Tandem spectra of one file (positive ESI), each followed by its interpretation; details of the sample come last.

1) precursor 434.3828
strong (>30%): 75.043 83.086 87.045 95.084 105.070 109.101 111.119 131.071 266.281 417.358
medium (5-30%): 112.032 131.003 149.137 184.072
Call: Best ion formula, uncertain: C24H52NO5+. This ion alone may not settle the call. Retention 4.0 min.

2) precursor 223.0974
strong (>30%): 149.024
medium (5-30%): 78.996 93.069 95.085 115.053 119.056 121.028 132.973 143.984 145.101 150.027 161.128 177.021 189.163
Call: Likely formula C12H14O4 ([M+H]+, ion C12H15O4+). Retention 3.2 min.
Structure candidates for C12H14O4 [M+H]+, most likely first: Diethyl phthalate, CCOC(=O)c1ccccc1C(=O)OCC (0.14) | Monobutyl phthalate, CCCCOC(=O)c1ccccc1C(=O)O (0.06) | none of these (0.80)
Peak assignments: 93.069 C7H9+ | 95.085 C7H11+ | 115.053 C9H7+ | 121.028 C7H5O2+ | 145.101 C11H13+ loss of CH2O4 | 149.024 C8H5O3+ loss of C4H10O

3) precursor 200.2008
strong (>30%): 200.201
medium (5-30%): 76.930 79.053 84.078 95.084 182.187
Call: The ion is C12H26NO+. Retention 3.8 min.

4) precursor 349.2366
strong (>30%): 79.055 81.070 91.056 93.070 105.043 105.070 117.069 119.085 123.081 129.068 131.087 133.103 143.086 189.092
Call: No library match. Formula: undetermined. By mass alone: 143.086 C11H11+, 105.070 C8H9+, 93.070 C7H9+, 81.070 C6H9+, 79.055 C6H7+. Retention 3.1 min.

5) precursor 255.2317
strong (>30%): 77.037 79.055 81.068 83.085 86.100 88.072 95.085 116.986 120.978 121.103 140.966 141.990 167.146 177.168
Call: Likely formula C16H30O2 ([M+H]+, ion C16H31O2+). Much of the strong signal is not assigned to this ion. Retention 4.1 min.

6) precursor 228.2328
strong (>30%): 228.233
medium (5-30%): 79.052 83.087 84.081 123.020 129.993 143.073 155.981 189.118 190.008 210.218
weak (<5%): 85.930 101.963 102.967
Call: The ion is C14H30NO+. A better scan would help confirm this. Retention 4.1 min.

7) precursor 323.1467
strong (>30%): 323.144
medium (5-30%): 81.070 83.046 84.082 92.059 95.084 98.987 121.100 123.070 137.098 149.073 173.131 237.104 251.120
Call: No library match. Formula: undetermined. By mass alone: 84.082 C5H10N+, 81.070 C6H9+. Commonly read as 84.082 (lysine or pipecolate immonium), though other structures fit. Retention 3.2 min.

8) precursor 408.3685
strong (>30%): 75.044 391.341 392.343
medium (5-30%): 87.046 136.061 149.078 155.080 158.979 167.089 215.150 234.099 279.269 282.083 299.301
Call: Best ion formula, uncertain: C22H50NO5+. This ion alone may not settle the call. Retention 4.0 min.
Peak assignments: 75.044 C3H7O2+ | 279.269 C19H35O+ | 391.341 C22H47O5+ loss of NH3

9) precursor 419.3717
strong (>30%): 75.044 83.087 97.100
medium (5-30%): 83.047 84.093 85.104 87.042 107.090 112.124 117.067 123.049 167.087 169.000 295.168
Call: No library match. Formula: undetermined. By mass alone: 83.087 C6H11+, 75.044 C3H7O2+. Retention 4.3 min.

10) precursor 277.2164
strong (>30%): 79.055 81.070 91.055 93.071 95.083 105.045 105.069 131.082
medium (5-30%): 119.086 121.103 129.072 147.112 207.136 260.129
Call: The ion is C18H29O2+. Much of the strong signal is not assigned to this ion. Retention 3.5 min.

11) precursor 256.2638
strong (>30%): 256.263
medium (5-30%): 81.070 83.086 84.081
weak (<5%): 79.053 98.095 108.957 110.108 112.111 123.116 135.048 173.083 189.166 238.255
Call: Likely formula C16H33NO ([M+H]+, ion C16H34NO+). Retention 4.3 min.
Peak assignments: 79.053 C6H7+ | 81.070 C6H9+ | 83.086 C6H11+ | 84.081 C5H10N+ | 112.111 C7H14N+ | 123.116 C9H15+ | 256.263 C16H34NO+ (precursor)

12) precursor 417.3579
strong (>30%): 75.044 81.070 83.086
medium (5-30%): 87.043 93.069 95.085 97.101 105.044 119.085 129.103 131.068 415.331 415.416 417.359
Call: Likely formula C24H48O5 ([M+H]+, ion C24H49O5+). Retention 4.1 min.
Structure candidates for C24H48O5 [M+H]+, most likely first: CCCCCCCCC=CCCCCCCCCOCC(O)COCC(O)CO (0.52) | CCCCCCCCC=CCCCCCCCCOC(CO)COCC(O)CO (0.05) | none of these (0.43)
Peak assignments: 75.044 C3H7O2+ | 81.070 C6H9+ | 83.086 C6H11+ | 87.043 C4H7O2+ | 93.069 C7H9+ | 95.085 C7H11+ | 97.101 C7H13+ | 119.085 C9H11+ | 417.359 C24H49O5+ (precursor)

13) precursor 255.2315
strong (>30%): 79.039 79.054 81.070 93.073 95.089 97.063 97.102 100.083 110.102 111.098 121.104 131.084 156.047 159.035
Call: A weak lead: FA 16:1, C16H30O2, [M+H]+. Much of the strong signal is not assigned to this ion. Retention 3.4 min.

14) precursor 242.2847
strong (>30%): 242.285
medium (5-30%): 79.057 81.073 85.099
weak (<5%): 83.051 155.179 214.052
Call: The ion is C16H36N+. Retention 3.4 min.

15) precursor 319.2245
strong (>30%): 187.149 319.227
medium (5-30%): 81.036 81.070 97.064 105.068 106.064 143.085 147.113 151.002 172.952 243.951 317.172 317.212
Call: Best ion formula, uncertain: C20H31O3+. A better scan would help confirm this. Retention 3.7 min.

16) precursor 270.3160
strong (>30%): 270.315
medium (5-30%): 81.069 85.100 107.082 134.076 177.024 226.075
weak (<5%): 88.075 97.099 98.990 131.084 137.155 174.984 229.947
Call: Best ion formula, uncertain: C18H40N+. Retention 3.5 min.

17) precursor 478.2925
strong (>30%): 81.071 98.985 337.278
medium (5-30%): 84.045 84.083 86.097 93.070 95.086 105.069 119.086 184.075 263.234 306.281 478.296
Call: Best ion formula, uncertain: C23H45NO7P+. Retention 3.4 min.
Peak assignments: 81.071 C6H9+ | 84.045 C4H6NO+ | 86.097 C5H12N+ | 93.070 C7H9+ | 95.086 C7H11+ | 98.985 H4O4P+ | 105.069 C8H9+ | 119.086 C9H11+ | 184.075 C12H10NO+ | 306.281 C20H36NO+ | 478.296 C23H45NO7P+ (precursor)

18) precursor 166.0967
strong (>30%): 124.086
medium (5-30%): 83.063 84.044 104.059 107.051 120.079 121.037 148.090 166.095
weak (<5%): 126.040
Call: Likely formula C8H11N3O ([M+H]+, ion C8H12N3O+). A better scan would help confirm this. Retention 4.2 min.
Structure candidates for C8H11N3O [M+H]+, most likely first: CC(=O)Nc1ccc(C)c(N)n1 (in silico) (0.07) | CC(=O)Nc1cc(C)cc(N)n1 (in silico) (0.03) | CC(=O)Nc1nc(N)ccc1C (in silico) (0.03) | none of these (0.87)
Peak assignments: 84.044 C4H6NO+ loss of C4H6N2 | 124.086 C6H10N3+ loss of C2H2O

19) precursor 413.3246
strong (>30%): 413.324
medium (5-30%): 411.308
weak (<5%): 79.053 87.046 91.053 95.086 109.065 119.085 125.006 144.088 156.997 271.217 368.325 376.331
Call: The ion is C22H46NaO5+. This ion alone may not settle the call. Retention 3.9 min.

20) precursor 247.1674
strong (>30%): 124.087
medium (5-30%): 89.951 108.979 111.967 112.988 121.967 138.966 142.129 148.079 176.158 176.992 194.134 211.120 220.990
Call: The ion is C12H19N6+. A better scan would help confirm this. Much of the strong signal is not assigned to this ion. Retention 4.1 min.

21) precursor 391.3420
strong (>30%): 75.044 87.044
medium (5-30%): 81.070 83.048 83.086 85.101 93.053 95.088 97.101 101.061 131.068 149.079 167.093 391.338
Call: [M+H]+ of C22H46O5; a weak lead is 3-(3-hexadecoxy-2-hydroxypropoxy)propane-1,2-diol, CCCCCCCCCCCCCCCCOCC(O)COCC(O)CO or something close to it. Retention 4.0 min.
Structure candidates for C22H46O5 [M+H]+, most likely first: 3-(3-hexadecoxy-2-hydroxypropoxy)propane-1,2-diol, CCCCCCCCCCCCCCCCOCC(O)COCC(O)CO (0.28) | CC(C)CCCC(C)CCCC(C)CCCOCC(O)COCC(O)CO (0.18) | none of these (0.54)
Peak assignments: 75.044 C3H7O2+ | 81.070 C6H9+ | 83.048 C5H7O+ | 83.086 C6H11+ | 85.101 C6H13+ | 87.044 C4H7O2+ | 97.101 C7H13+ | 391.338 C22H47O5+ (precursor)

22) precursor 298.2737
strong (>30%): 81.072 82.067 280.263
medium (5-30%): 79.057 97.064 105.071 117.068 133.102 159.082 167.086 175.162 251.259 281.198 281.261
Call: The ion is C18H36NO2+. Retention 3.1 min.

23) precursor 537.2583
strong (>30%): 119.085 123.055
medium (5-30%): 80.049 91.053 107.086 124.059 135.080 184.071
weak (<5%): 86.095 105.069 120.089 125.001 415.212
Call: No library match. Formula: undetermined. By mass alone: 119.085 C9H11+, 107.086 C8H11+, 80.049 C5H6N+. Retention 3.3 min.

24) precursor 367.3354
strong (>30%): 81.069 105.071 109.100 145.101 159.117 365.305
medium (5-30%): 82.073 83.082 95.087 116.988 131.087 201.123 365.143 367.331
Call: The ion is C27H43+. Much of the strong signal is not assigned to this ion. Retention 4.3 min.

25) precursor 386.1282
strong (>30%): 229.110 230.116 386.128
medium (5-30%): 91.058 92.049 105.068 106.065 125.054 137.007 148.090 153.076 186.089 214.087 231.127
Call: Likely formula C18H19N5O3S ([M+H]+, ion C18H20N5O3S+). Retention 3.1 min.
Structure candidates for C18H19N5O3S [M+H]+, most likely first: COc1ccc(C)c(Nc2nccnc2NS(=O)(=O)c2cccc(N)c2)c1 (0.15) | Nc1ccc(S(=O)(=O)Nc2nc3ccccc3nc2N2CCOCC2)cc1 (0.09) | none of these (0.76)
Peak assignments: 91.058 C4H11S+ | 92.049 C6H6N+ | 106.065 C7H8N+ | 186.089 C10H10N4+• | 214.087 C13H12NO2+ | 386.128 C18H20N5O3S+ (precursor)

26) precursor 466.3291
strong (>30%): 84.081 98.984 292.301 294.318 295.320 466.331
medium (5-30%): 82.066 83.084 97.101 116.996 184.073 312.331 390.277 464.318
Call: Likely the lipid LPE O-18:1 (C23H48NO6P, [M+H]+). Retention 3.7 min.
Peak assignments: 82.066 C5H8N+ | 84.081 C5H10N+ | 97.101 C7H13+ | 98.984 H4O4P+ | 184.073 C5H15NO4P+ | 292.301 C20H38N+ | 294.318 C20H40N+ | 390.277 C20H41NO4P+ loss of C3H8O2 | 466.331 C23H49NO6P+ (precursor)

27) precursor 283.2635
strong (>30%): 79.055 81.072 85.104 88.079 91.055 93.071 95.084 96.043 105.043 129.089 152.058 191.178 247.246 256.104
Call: Likely formula C18H34O2 ([M+H]+, ion C18H35O2+). Much of the strong signal is not assigned to this ion. Retention 4.3 min.

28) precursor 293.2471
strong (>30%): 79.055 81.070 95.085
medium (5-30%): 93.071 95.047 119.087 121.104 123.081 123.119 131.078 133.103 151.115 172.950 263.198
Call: Likely formula C19H32O2 ([M+H]+, ion C19H33O2+). Retention 3.9 min.

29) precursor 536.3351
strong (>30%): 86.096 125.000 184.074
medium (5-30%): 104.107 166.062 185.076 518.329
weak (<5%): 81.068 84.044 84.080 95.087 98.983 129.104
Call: Likely formula C26H50NO8P ([M+H]+, ion C26H51NO8P+). Retention 3.0 min.
Peak assignments: 84.044 C4H6NO+ | 86.096 C5H12N+ | 98.983 H4O4P+ | 104.107 C5H14NO+ | 125.000 C2H6O4P+ | 166.062 C5H13NO3P+

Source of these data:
Organism or sample type: Mus musculus
Instrument: maXis
Title: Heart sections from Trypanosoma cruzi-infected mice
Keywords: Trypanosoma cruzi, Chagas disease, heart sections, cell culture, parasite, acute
